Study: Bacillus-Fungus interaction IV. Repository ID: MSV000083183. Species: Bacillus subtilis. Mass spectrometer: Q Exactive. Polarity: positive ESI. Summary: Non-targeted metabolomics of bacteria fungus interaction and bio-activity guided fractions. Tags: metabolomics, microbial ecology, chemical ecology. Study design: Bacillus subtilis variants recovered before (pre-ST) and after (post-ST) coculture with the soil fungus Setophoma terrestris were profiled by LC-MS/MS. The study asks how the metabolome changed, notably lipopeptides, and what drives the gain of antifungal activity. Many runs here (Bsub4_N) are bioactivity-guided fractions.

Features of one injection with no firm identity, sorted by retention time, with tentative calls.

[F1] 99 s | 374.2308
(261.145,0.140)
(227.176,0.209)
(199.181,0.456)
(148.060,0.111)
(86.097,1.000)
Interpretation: [M+H]+ of C17H31N3O6; a weak lead is Ile-Ile-Glu, CCC(C)C(N)C(=O)NC(C(=O)NC(CCC(=O)O)C(=O)O)C(C)CC or something close to it. Confidence 0.51.
Peak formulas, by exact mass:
  86.097: C5H12N+
  148.060: C5H10NO4+
  199.181: C11H23N2O+
  227.176: C12H23N2O2+
  261.145: C11H21N2O5+
Chance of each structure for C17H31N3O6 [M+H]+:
  17% Ile-Ile-Glu, CCC(C)C(N)C(=O)NC(C(=O)NC(CCC(=O)O)C(=O)O)C(C)CC
  10% Leu-Leu-Glu, CC(C)CC(N)C(=O)NC(CC(C)C)C(=O)NC(CCC(=O)O)C(=O)O
  7% Ile-Leu-Glu, CCC(C)C(N)C(=O)NC(CC(C)C)C(=O)NC(CCC(=O)O)C(=O)O
  5% Leu-Ile-Glu, CCC(C)C(NC(=O)C(N)CC(C)C)C(=O)NC(CCC(=O)O)C(=O)O
  61% other

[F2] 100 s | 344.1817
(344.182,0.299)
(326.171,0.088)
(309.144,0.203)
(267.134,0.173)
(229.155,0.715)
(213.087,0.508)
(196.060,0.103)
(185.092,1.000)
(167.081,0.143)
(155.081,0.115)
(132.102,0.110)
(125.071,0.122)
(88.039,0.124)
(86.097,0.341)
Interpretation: [M+H]+ of C15H25N3O6; a weak lead is Asp-Pro-Ile, CCC(C)C(NC(=O)C1CCCN1C(=O)C(N)CC(=O)O)C(=O)O or something close to it. Confidence 0.52.
Peak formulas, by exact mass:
  86.097: C5H12N+
  88.039: C3H6NO2+
  125.071: C6H9N2O+
  132.102: C6H14NO2+
  155.081: C7H11N2O2+
  167.081: C8H11N2O2+
  185.092: C8H13N2O3+
  196.060: C9H10NO4+
  213.087: C9H13N2O4+
  229.155: C11H21N2O3+
  267.134: C13H19N2O4+ (loss of C2H7NO2)
  309.144: C15H21N2O5+ (loss of H2O + NH3)
  326.171: C15H24N3O5+ (loss of H2O)
  344.182: precursor
Chance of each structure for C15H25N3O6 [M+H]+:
  34% Asp-Pro-Ile, CCC(C)C(NC(=O)C1CCCN1C(=O)C(N)CC(=O)O)C(=O)O
  16% Asp-Pro-Leu, CC(C)CC(NC(=O)C1CCCN1C(=O)C(N)CC(=O)O)C(=O)O
  50% other

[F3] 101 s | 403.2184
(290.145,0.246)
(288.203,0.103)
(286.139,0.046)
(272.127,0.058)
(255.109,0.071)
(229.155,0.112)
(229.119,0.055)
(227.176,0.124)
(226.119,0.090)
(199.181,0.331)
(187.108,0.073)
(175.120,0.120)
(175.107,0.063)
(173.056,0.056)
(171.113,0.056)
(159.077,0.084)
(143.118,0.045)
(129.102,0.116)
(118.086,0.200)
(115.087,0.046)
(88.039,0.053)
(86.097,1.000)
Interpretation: Ion C17H31N4O7+, likely [M+H]+ of C17H30N4O7; structure open. A better scan would help confirm this. Confidence 0.71.
Peak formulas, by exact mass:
  86.097: C5H12N+
  88.039: C3H6NO2+
  115.087: C5H11N2O+
  118.086: C5H12NO2+
  129.102: C6H13N2O+
  143.118: C7H15N2O+
  159.077: C6H11N2O3+
  171.113: C8H15N2O2+
  173.056: C6H9N2O4+
  175.107: C7H15N2O3+
  187.108: C8H15N2O3+
  199.181: C11H23N2O+
  226.119: C10H16N3O3+
  227.176: C12H23N2O2+
  229.119: C10H17N2O4+
  229.155: C11H21N2O3+
  255.109: C10H15N4O4+
  286.139: C12H20N3O5+

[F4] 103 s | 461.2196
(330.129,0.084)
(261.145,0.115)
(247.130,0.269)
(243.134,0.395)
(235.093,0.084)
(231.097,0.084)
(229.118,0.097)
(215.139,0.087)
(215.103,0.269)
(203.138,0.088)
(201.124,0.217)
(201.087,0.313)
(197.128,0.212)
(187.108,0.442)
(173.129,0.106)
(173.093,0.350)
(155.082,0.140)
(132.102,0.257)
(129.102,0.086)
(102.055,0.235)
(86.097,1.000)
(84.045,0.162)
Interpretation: Fragments with one fitting formula: 173.129 C8H17N2O2+, 173.093 C7H13N2O3+, 155.082 C7H11N2O2+, 132.102 C6H14NO2+, 102.055 C4H8NO2+, 86.097 C5H12N+, 84.045 C4H6NO+. Often a marker: 86.097 (leucine or isoleucine immonium), 84.045 (glutamate or glutamine fragment); isomers are possible.

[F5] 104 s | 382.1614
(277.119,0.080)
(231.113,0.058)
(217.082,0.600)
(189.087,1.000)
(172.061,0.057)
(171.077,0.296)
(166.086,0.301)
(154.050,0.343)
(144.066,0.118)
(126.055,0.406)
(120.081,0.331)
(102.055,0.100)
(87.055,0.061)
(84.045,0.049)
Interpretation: Likely Ser-Glu-Phe, NC(CO)C(=O)NC(CCC(=O)O)C(=O)NC(Cc1ccccc1)C(=O)O or a close isomer (C17H23N3O7, [M+H]+). Confidence 0.75.
Peak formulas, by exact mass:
  84.045: C4H6NO+
  87.055: C3H7N2O+
  102.055: C4H8NO2+
  120.081: C8H10N+
  126.055: C6H8NO2+
  144.066: C6H10NO3+
  154.050: C7H8NO3+
  166.086: C9H12NO2+
  171.077: C7H11N2O3+
  172.061: C7H10NO4+
  189.087: C7H13N2O4+
  217.082: C8H13N2O5+
  231.113: C13H15N2O2+
  277.119: C14H17N2O4+
Chance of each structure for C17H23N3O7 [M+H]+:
  75% Ser-Glu-Phe, NC(CO)C(=O)NC(CCC(=O)O)C(=O)NC(Cc1ccccc1)C(=O)O
  25% other

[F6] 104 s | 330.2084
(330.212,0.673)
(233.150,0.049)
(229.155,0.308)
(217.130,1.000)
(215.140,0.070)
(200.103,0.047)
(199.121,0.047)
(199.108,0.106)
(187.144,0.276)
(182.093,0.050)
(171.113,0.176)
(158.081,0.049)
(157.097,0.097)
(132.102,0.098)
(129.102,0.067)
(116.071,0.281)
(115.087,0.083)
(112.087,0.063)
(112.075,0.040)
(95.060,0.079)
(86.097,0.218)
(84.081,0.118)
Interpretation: Fragments with one fitting formula: 129.102 C6H13N2O+, 116.071 C5H10NO2+, 115.087 C5H11N2O+, 112.087 C5H10N3+, 95.060 C5H7N2+, 86.097 C5H12N+, 84.081 C5H10N+. Often a marker: 86.097 (leucine or isoleucine immonium); isomers are possible.

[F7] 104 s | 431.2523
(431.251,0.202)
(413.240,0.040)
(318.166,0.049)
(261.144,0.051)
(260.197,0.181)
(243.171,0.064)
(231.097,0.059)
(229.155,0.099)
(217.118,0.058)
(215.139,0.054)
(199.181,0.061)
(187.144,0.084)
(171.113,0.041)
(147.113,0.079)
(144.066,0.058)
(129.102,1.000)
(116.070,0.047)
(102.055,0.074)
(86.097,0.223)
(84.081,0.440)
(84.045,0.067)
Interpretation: Ion C19H35N4O7+, likely [M+H]+ of C19H34N4O7; structure open. A better scan would help confirm this. Confidence 0.79.
Peak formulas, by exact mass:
  84.045: C4H6NO+
  84.081: C5H10N+
  86.097: C5H12N+
  102.055: C4H8NO2+
  116.070: C5H10NO2+
  129.102: C6H13N2O+
  144.066: C6H10NO3+
  147.113: C6H15N2O2+
  171.113: C8H15N2O2+
  187.144: C9H19N2O2+
  199.181: C11H23N2O+
  215.139: C10H19N2O3+
  217.118: C9H17N2O4+
  229.155: C11H21N2O3+
  231.097: C9H15N2O5+
  243.171: C12H23N2O3+
  260.197: C12H26N3O3+
  261.144: C11H21N2O5+
  318.166: C13H24N3O6+
  413.240: C19H33N4O6+ (loss of H2O)
  431.251: precursor

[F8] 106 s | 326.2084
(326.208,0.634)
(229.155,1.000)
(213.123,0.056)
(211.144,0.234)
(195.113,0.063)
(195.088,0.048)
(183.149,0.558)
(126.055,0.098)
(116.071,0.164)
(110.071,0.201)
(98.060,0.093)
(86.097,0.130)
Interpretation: [M+H]+ of C16H27N3O4; a weak lead is Pro-Pro-Ile, CCC(C)C(NC(=O)C1CCCN1C(=O)C1CCCN1)C(=O)O or something close to it. Likely class: Polypeptides. Confidence 0.51.
Peak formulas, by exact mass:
  86.097: C5H12N+
  98.060: C5H8NO+
  110.071: C5H8N3+
  116.071: C5H10NO2+
  126.055: C6H8NO2+
  183.149: C10H19N2O+
  195.113: C10H15N2O2+
  211.144: C11H19N2O2+
  213.123: C10H17N2O3+
  229.155: C11H21N2O3+ (loss of C5H7NO)
  326.208: precursor
Chance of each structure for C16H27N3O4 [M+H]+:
  30% Pro-Pro-Ile, CCC(C)C(NC(=O)C1CCCN1C(=O)C1CCCN1)C(=O)O
  70% other
